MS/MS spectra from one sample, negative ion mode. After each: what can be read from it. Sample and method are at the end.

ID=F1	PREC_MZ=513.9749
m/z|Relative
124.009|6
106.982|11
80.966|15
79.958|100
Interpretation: Reads as inorganic or metal-containing ion. Confidence 0.80. The spectrum may be mixed. RT = 415 s CE 53.

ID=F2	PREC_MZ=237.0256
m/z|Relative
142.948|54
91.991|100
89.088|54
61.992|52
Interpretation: Ion formula probably C7H9O9-. Another ion of the same compound would help confirm this. Some main peaks are unassigned, so the spectrum may be mixed. RT = 416 s CE 53.

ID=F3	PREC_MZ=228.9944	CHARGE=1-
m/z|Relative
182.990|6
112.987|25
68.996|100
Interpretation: Ion formula probably C4H3F6O4-. Confidence 0.84. RT = 418 s CE 53.
Peak formulas, by exact mass: m/z 68.996 CF3-

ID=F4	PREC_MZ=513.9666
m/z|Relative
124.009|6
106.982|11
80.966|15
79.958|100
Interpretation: Reads as inorganic or metal-containing ion. Confidence 0.80. The spectrum may be mixed. RT = 419 s CE 53.

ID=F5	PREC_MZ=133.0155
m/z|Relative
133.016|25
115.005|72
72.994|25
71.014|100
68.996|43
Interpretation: Ion formula probably C5HN4O-. A better scan would help confirm this. Some main peaks are unassigned, so the spectrum may be mixed. RT = 421 s CE 53.

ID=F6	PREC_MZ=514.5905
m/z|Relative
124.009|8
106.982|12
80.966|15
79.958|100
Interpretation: Reads as inorganic or metal-containing ion. Confidence 0.80. The spectrum may be mixed. RT = 422 s CE 53.

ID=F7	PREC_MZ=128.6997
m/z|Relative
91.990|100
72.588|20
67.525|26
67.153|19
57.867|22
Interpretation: Reads as inorganic or metal-containing ion. A better scan would help confirm this. Confidence 0.77. The spectrum may be mixed. RT = 422 s CE 53.

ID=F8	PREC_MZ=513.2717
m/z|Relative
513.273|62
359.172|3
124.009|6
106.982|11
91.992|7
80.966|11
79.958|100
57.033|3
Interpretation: Ion C26H42NO7S-, likely [M-H]- of C26H43NO7S; structure open. Class: Steroids and steroid derivatives. What was isolated is the M+1 isotope of that ion. Confidence 0.93. RT = 425 s CE 53.

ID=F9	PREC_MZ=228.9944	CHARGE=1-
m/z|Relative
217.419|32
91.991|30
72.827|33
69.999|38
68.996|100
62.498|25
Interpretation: The ion is C4H3F6O4-. A better scan would help confirm this. Confidence 0.97. RT = 425 s CE 53.
Peak formulas, by exact mass: m/z 68.996 CF3-

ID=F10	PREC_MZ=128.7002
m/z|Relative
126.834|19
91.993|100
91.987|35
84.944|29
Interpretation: Reads as inorganic or metal-containing ion. Confidence 0.80. The spectrum may be mixed. RT = 425 s CE 53.

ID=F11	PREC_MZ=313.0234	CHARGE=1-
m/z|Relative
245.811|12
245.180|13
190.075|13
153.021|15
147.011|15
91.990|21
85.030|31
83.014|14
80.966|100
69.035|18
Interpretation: Ranked ion formulas (unconfirmed): C9H13O10S-, score 0.17. Fragments with one fitting formula: 85.030 C4H5O2-, 83.014 C4H3O2-, 69.035 C4H5O-. RT = 428 s CE 53.

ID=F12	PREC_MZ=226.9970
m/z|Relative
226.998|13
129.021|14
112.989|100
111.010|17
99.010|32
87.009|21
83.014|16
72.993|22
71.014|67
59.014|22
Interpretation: Precursor loses H3PO4 to 129.021. Fragments with one fitting formula: 83.014 C4H3O2-, 72.993 C2HO3-, 71.014 C3H3O2-, 59.014 C2H3O2-. RT = 431 s CE 53.

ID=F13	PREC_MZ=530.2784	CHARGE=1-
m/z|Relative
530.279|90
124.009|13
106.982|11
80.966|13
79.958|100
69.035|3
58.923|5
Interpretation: Ion C26H44NO8S-, likely [M-H]- of C26H45NO8S; structure open. Confidence 0.83. RT = 431 s CE 53.
Peak formulas, by exact mass: m/z 530.279 C26H44NO8S- precursor; m/z 80.966 HO3S-

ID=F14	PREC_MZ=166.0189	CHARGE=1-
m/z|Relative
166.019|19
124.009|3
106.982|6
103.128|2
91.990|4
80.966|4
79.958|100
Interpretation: Reads as inorganic or metal-containing ion. Confidence 0.80. RT = 434 s CE 53.

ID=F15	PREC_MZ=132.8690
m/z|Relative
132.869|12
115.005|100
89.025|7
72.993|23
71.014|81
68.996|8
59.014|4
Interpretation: No annotation. The spectrum may be mixed. RT = 435 s CE 53.

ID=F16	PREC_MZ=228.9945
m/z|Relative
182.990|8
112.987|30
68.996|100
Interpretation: Ion formula probably C4H3F6O4-. Confidence 0.84. RT = 441 s CE 53.
Peak formulas, by exact mass: m/z 182.990 C3HF6O2-; m/z 68.996 CF3-

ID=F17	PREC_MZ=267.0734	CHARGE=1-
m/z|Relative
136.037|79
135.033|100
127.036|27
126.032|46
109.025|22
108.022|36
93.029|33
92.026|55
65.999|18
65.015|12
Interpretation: [M-H]- of C10H12N4O5, probably Inosine, O=c1nc[nH]c2c1ncn2C1OC(CO)C(O)C1O. Class: Purine nucleosides. Confidence 0.72. RT = 441 s CE 53.
Ranked candidates for C10H12N4O5 [M-H]-: Inosine, O=c1nc[nH]c2c1ncn2C1OC(CO)C(O)C1O 72%; 2-(hydroxymethyl)-5-(7H-purin-6-yloxy)oxolane-3,4-diol, OCC1OC(Oc2ncnc3nc[nH]c23)C(O)C1O 4%; something else 24%
Peak formulas, by exact mass: m/z 135.033 C7H5NO2-•; m/z 126.032 C6H6O3-•; m/z 108.022 C6H4O2-•; m/z 92.026 C4H2N3-; m/z 65.999 C3NO-; m/z 65.015 C3HN2-

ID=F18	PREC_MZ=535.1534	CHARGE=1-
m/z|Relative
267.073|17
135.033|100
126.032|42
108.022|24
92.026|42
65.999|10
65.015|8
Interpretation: Ion formula probably C20H23N8O10-. Confidence 0.90. RT = 441 s CE 53.
Ranked candidates for C10H12N4O5 [2M-H]-: Inosine, O=c1nc[nH]c2c1ncn2C1OC(CO)C(O)C1O 30%; something else 70%
Peak formulas, by exact mass: m/z 135.033 C7H5NO2-•; m/z 126.032 C6H6O3-•; m/z 108.022 C6H4O2-•; m/z 92.026 C4H2N3-; m/z 65.999 C3NO-; m/z 65.015 C3HN2-

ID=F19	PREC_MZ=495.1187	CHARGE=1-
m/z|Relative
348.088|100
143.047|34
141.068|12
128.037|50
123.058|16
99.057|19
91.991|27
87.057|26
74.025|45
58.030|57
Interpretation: Fragments with one fitting formula: 74.025 C2H4NO2-, 58.030 C2H4NO-. RT = 441 s CE 53.

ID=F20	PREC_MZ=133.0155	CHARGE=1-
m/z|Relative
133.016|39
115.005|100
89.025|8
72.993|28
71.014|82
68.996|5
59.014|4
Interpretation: Ion formula probably C5HN4O-. A better scan would help confirm this. RT = 444 s CE 53.

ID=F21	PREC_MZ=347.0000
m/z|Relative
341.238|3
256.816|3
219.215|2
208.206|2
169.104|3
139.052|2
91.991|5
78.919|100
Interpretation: Ranked ion formulas (unconfirmed): C16H10BrF2N2-, score 0.18. RT = 445 s CE 53.

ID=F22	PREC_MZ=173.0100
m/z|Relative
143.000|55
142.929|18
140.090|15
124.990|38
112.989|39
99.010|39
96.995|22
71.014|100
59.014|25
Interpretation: Precursor loses CH2O to 143.000, C2H4O2 to 112.989, C2H2O3 to 99.010. Fragments with one fitting formula: 71.014 C3H3O2-, 59.014 C2H3O2-. RT = 447 s CE 53.

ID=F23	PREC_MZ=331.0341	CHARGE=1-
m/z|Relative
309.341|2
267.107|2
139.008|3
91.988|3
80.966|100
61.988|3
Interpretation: Reads as inorganic or metal-containing ion. A better scan would help confirm this. Confidence 0.78. RT = 447 s CE 53.

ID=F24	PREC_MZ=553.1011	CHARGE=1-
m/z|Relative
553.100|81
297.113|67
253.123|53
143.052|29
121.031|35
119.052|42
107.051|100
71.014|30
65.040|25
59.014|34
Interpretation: Ion C24H25O13S-, likely [M-H]- of C24H26O13S; structure open. RT = 448 s CE 53.

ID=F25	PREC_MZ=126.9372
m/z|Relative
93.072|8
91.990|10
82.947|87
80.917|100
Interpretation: Reads as inorganic or metal-containing ion. A better scan would help confirm this. Confidence 0.78. RT = 450 s CE 53.

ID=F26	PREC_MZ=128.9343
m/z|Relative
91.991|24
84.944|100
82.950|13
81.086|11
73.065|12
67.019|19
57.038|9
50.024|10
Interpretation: Reads as inorganic or metal-containing ion. A better scan would help confirm this. Confidence 0.78. The spectrum may be mixed. RT = 451 s CE 53.

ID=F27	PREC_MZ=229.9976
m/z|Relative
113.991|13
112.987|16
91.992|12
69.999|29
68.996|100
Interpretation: Ion formula probably C4H3F6O4-. What was isolated is the M+1 isotope of that ion. Confidence 0.89. RT = 451 s CE 53.

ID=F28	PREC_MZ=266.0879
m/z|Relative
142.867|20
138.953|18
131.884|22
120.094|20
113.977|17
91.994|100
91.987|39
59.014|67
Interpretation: The ion is C9H16NO8-. A better scan would help confirm this. Some main peaks are unassigned, so the spectrum may be mixed. RT = 451 s CE 53.

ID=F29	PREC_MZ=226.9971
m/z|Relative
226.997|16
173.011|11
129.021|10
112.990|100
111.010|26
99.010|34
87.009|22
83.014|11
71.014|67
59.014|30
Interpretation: Fragments with one fitting formula: 71.014 C3H3O2-, 59.014 C2H3O2-. RT = 453 s CE 53.

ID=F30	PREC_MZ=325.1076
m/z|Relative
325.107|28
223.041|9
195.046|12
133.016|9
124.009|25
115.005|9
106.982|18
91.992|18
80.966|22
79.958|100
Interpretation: Tentatively CC(C)(CO)C(O)C(=O)NCCC(=O)NCCS(=O)(=O)O (C11H22N2O7S, [M-H]-). Confidence 0.68. RT = 454 s CE 53.
Ranked candidates for C11H22N2O7S [M-H]-: CC(C)(CO)C(O)C(=O)NCCC(=O)NCCS(=O)(=O)O 68%; something else 32%
Peak formulas, by exact mass: m/z 325.107 C11H21N2O7S- precursor; m/z 80.966 HO3S-

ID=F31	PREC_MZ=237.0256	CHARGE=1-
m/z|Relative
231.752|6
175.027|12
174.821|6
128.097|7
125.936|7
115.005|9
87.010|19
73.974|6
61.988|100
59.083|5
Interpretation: Ion formula probably C7H9O9-. Another ion of the same compound would help confirm this. Some main peaks are unassigned, so the spectrum may be mixed. RT = 454 s CE 53.

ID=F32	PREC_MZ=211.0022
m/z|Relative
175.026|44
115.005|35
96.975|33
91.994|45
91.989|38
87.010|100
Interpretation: Ion formula probably C6H8ClO6-. RT = 454 s CE 53.

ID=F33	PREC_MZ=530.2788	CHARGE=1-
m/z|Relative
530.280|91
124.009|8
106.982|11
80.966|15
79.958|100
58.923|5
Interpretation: Ion C26H44NO8S-, likely [M-H]- of C26H45NO8S; structure open. Confidence 0.83. RT = 457 s CE 53.
Peak formulas, by exact mass: m/z 530.280 C26H44NO8S- precursor; m/z 80.966 HO3S-

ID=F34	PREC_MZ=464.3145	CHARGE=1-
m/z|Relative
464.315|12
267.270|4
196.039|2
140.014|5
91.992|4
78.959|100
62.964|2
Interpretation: Ion C23H47NO6P-, likely [M-H]- of C23H48NO6P; structure open. Confidence 0.99. RT = 457 s CE 53.
Peak formulas, by exact mass: m/z 464.315 C23H47NO6P- precursor; m/z 267.270 C18H35O-; m/z 78.959 O3P-

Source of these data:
Sample origin: Mus musculus
Acquired on: Thermo Q Exactive Orbitrap
Sample metadata: time: 4 h after injection; material: duodenum intestinal content; treatment: vehicle (saline); treatment group: Vehicle; sample source: Intestinal content; chromatography: HILIC; Merck SeQuant ZIC-HILIC (150 x 2.1 mm, 5 µm)
Title: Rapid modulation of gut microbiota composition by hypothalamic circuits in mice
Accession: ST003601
